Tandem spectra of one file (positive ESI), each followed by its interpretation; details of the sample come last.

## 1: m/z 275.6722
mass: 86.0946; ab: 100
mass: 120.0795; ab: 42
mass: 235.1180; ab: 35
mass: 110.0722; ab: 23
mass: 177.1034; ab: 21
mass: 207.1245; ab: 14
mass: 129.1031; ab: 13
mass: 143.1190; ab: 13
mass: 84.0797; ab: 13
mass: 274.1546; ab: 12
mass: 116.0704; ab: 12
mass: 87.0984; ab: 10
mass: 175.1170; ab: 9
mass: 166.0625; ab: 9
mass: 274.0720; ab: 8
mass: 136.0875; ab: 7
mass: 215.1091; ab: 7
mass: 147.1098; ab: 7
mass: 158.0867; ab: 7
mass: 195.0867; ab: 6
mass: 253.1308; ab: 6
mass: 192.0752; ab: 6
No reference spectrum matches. No confident formula. Elutes at 2.4 min.

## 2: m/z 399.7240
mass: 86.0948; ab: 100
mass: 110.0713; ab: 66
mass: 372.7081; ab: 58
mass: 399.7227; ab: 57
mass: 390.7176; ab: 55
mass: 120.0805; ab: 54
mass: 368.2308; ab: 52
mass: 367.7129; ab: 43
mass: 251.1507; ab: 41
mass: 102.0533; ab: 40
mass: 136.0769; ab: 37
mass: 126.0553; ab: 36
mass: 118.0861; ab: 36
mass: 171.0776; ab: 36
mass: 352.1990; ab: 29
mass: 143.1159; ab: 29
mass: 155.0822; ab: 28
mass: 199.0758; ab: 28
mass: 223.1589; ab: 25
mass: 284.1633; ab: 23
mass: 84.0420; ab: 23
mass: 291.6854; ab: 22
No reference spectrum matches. No confident formula. Fragments with one fitting formula: 126.0553 C6H8NO2+, 120.0805 C8H10N+, 118.0861 C5H12NO2+. Elutes at 2.8 min.

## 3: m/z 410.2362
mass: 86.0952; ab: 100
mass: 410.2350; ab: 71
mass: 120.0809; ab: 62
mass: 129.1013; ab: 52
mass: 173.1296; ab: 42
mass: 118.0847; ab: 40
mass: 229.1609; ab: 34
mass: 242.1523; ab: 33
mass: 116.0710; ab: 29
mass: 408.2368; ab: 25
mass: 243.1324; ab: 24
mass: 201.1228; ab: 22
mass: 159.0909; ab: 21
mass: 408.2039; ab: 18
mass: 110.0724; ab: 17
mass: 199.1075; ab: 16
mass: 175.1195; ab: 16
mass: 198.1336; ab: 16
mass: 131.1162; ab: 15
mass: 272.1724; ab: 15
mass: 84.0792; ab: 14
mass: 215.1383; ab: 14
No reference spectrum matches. No confident formula. Fragments with one fitting formula: 159.0909 C10H11N2+, 120.0809 C8H10N+, 116.0710 C5H10NO2+. Elutes at 2.9 min.

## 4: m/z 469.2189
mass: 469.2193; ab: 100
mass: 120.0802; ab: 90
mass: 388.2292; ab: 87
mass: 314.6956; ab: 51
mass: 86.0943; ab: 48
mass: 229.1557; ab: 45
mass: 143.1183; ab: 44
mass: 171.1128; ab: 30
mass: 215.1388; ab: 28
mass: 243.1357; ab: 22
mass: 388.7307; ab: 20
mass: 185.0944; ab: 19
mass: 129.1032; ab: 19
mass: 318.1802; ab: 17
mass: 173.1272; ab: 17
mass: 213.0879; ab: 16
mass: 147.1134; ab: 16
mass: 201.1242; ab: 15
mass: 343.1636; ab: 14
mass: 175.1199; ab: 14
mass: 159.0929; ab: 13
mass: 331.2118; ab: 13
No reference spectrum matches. No confident formula. Fragments with one fitting formula: 143.1183 C7H15N2O+, 129.1032 C6H13N2O+, 120.0802 C8H10N+. Elutes at 3.2 min.

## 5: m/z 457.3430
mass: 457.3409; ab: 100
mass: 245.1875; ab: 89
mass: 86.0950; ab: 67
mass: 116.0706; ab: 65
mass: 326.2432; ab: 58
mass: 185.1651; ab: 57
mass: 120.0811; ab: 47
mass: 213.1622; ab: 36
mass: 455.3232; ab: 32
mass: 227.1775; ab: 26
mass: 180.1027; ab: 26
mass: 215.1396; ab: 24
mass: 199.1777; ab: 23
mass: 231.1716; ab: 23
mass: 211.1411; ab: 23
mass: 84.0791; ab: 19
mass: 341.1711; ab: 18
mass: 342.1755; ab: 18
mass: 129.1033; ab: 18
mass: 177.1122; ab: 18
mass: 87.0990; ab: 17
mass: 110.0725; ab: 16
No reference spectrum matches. No confident formula. Fragments with one fitting formula: 120.0811 C8H10N+, 116.0706 C5H10NO2+. Elutes at 3.7 min.

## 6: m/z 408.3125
mass: 355.2623; ab: 100; assignment: C24H35O2+ (2 H2O + NH3 lost)
mass: 373.2750; ab: 36; assignment: C24H37O3+ (H2O + NH3 lost)
mass: 389.2708; ab: 16
mass: 353.2559; ab: 16; assignment: C20H35NO4+•
mass: 371.2644; ab: 15
mass: 229.1582; ab: 15
mass: 374.2800; ab: 14
mass: 356.2653; ab: 14
mass: 169.1022; ab: 12
mass: 313.2155; ab: 10; assignment: C21H29O2+ (C3H13NO2 lost)
mass: 391.2898; ab: 10
mass: 408.3093; ab: 9; assignment: C24H42NO4+ (precursor)
mass: 372.2661; ab: 9
mass: 95.0859; ab: 9; assignment: C7H11+
mass: 357.2665; ab: 8
mass: 133.1009; ab: 8; assignment: C10H13+
mass: 199.1504; ab: 7
mass: 201.1569; ab: 7
mass: 171.1215; ab: 7
mass: 406.2401; ab: 7
mass: 354.2588; ab: 7
mass: 388.2521; ab: 7
Ion C24H42NO4+, likely [M+NH4]+ of C24H38O4; structure open. Elutes at 4.7 min.
Structure candidates for C24H38O4 [M+NH4]+, most likely first: 3a,7k-chenodeoxy-cholic-acid, CC(CCC(=O)O)C1CCC2C3C(=O)CC4CC(O)CCC4(C)C3CCC12C, p=0.26; 7alpha-hydroxy-3-oxo-5beta-cholan-24-oate, CC(CCC(=O)O)C1CCC2C3C(O)CC4CC(=O)CCC4(C)C3CCC12C, p=0.13; 12alpha-hydroxy-3-oxo-5beta-cholan-24-oate, CC(CCC(=O)O)C1CCC2C3CCC4CC(=O)CCC4(C)C3CC(O)C12C, p=0.04; 12-Ketolithocholic acid, CC(CCC(=O)O)C1CCC2C3CCC4CC(O)CCC4(C)C3CC(=O)C12C, p=0.03; not listed, p=0.54

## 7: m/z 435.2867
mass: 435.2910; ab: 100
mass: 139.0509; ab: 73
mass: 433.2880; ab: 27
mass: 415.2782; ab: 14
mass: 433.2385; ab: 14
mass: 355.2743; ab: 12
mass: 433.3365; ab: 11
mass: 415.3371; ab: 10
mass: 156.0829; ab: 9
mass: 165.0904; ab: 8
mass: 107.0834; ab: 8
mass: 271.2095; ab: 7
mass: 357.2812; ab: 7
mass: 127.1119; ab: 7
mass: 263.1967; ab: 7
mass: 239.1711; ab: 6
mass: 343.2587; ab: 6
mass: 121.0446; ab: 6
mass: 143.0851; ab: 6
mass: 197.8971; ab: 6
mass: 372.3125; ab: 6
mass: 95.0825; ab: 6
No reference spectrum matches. No confident formula. Neutral losses: HF to 415.2782. Fragments with one fitting formula: 143.0851 C11H11+. Elutes at 6.0 min.

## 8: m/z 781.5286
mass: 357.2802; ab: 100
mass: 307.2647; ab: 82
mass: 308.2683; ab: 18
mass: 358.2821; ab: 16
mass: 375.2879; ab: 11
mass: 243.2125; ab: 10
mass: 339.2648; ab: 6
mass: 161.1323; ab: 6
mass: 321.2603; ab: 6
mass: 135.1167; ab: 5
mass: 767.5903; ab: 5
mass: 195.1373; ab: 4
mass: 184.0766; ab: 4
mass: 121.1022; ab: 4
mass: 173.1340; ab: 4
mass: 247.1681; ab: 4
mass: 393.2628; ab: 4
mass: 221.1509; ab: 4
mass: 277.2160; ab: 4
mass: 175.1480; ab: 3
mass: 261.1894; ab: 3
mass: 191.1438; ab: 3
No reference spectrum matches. No confident formula. Fragments with one fitting formula: 161.1323 C12H17+, 135.1167 C10H15+. Elutes at 6.9 min.

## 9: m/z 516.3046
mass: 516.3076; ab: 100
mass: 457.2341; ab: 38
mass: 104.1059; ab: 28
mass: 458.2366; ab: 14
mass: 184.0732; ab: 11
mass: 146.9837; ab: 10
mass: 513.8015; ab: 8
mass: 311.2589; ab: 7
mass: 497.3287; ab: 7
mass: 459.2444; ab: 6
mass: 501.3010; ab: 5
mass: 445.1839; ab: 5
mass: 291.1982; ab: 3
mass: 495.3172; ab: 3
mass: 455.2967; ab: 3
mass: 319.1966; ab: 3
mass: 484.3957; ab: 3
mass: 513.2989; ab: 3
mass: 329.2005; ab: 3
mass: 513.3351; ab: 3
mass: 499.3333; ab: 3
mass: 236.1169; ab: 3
A weak lead: LPC 16:1, C24H48NO7P, [M+Na]+. Elutes at 7.0 min.

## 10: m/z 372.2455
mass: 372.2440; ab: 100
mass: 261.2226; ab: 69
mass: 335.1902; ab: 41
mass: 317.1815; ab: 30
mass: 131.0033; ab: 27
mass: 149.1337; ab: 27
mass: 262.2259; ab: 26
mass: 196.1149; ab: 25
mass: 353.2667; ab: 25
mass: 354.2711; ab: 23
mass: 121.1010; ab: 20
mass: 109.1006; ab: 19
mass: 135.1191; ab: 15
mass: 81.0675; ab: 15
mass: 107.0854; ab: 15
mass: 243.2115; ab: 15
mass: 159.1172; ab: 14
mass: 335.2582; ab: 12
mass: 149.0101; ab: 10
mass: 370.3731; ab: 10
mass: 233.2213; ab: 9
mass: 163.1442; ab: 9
Ion formula probably C23H35NOP+. Possibly formed in the source. Elutes at 8.6 min.

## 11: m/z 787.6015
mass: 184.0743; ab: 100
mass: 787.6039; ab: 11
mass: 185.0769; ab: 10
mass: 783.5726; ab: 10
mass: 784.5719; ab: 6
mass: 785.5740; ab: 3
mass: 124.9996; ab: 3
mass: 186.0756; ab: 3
Ion formula probably C44H85NO8P+. What was isolated is the M+1 isotope of that ion. Elutes at 11.0 min.

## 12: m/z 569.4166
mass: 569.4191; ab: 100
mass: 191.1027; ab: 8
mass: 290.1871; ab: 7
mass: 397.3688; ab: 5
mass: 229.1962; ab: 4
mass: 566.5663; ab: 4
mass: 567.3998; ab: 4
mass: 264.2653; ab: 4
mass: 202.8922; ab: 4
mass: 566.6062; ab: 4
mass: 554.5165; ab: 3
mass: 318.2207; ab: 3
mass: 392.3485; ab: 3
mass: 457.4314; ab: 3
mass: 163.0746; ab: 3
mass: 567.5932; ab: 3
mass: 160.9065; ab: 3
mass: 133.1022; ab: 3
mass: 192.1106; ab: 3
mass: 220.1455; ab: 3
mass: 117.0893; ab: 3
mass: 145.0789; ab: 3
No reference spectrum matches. No confident formula. Elutes at 12.4 min.

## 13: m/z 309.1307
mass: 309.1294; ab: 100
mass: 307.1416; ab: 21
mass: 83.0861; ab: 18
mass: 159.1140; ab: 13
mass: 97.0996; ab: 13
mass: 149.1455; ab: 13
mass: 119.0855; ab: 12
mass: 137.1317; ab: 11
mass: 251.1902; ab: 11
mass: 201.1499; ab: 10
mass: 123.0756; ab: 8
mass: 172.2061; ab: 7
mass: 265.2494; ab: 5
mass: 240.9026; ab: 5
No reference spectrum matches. No confident formula. Fragments with one fitting formula: 137.1317 C10H17+, 119.0855 C9H11+, 83.0861 C6H11+. Elutes at 13.0 min.

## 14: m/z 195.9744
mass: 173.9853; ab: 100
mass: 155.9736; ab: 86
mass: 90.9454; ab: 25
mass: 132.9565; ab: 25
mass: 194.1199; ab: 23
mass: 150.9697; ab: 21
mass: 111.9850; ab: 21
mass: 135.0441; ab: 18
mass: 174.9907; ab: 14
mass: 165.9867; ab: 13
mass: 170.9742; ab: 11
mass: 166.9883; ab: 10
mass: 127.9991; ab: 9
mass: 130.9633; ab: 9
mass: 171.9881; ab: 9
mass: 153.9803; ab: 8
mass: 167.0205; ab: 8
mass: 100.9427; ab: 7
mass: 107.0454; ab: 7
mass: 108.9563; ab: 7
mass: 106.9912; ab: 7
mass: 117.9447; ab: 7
Likely inorganic or metal-containing ion. Elutes at 15.0 min.

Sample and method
Source: Mus musculus
Acquired on: maXis
Preparation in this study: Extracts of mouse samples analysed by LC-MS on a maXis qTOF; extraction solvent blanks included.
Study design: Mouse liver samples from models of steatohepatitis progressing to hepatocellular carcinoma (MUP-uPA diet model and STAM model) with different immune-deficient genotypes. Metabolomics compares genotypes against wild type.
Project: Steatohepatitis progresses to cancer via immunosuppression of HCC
Keywords: HCC, NAFLD, NASH
